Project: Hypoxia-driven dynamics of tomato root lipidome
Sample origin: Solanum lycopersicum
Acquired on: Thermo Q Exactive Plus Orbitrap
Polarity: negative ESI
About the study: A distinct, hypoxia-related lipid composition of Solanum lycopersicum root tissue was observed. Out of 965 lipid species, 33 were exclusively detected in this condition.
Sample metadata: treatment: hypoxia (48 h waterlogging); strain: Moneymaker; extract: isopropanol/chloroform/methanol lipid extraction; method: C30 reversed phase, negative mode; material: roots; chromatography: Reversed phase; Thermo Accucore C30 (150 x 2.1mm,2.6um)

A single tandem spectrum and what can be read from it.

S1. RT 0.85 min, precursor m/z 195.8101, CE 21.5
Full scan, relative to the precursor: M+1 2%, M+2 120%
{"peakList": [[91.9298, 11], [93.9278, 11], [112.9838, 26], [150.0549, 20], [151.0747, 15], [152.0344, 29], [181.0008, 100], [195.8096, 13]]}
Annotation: Likely inorganic or metal-containing ion. This scan alone may not settle the call. Confidence 0.78.
